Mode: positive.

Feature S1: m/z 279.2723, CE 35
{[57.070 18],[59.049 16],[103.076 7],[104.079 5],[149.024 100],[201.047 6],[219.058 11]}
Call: The ion is C15H36NO3+. The selected precursor is its M+1 isotope peak. The spectrum may be mixed. Eluted at 961 s.

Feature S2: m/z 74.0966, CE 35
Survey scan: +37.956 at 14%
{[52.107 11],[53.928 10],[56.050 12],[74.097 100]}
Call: Tentative composition C4H12N+. A better scan would help confirm this. Eluted at 961 s.

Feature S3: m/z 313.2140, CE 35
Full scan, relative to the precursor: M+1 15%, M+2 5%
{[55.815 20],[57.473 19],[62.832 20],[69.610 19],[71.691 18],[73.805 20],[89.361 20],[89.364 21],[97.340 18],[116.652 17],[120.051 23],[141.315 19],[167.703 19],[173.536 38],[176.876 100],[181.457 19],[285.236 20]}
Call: The ion is C16H34KO3+. This ion alone may not settle the call. Some main peaks are unassigned, so the spectrum may be mixed. Eluted at 961 s.

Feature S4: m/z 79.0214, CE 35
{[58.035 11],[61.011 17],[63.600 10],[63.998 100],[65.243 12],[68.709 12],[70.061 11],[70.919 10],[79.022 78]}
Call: [M+H]+ of C2H6OS; probably Dimethyl sulfoxide, C[S+](C)[O-] or a near isomer. Eluted at 961 s.
Ranked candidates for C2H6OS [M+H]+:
- Dimethyl sulfoxide, C[S+](C)[O-]: 38%
- 2-Mercaptoethanol, OCCS: 12%
- none of these: 50%
Annotated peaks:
- 61.011 = C2H5S+ loss of H2O
- 79.022 = precursor

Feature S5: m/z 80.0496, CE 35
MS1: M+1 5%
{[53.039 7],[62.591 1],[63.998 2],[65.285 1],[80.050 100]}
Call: The ion is C5H6N+. May be an in-source fragment. Eluted at 962 s.
Annotated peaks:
- 53.039 = C4H5+ loss of HCN
- 80.050 = precursor

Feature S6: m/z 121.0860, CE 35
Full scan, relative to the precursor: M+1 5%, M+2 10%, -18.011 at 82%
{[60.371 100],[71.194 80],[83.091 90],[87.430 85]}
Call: Tentative composition C5H13O3+. A better scan would help confirm this. Some main peaks are unassigned, so the spectrum may be mixed. Eluted at 963 s.

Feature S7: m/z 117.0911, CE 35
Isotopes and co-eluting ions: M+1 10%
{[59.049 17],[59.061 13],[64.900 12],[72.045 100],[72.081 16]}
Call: Likely formula C6H12O2 ([M+H]+, ion C6H13O2+). Some main peaks are unassigned, so the spectrum may be mixed. Eluted at 963 s.

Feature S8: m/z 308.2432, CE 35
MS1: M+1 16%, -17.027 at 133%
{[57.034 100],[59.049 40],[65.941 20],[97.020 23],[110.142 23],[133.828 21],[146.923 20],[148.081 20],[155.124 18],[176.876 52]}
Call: The ion is C15H34NO5+. This ion alone may not settle the call. Some main peaks are unassigned, so the spectrum may be mixed. Eluted at 963 s.

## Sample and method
Sample origin: Vibrio cholerae
Acquired on: Thermo Fusion Orbitrap
Run details: material: bacterial cells; strain: N16961 background; method: hilic pos; sample source: Bacterial origin; factor: mutanat
Dataset: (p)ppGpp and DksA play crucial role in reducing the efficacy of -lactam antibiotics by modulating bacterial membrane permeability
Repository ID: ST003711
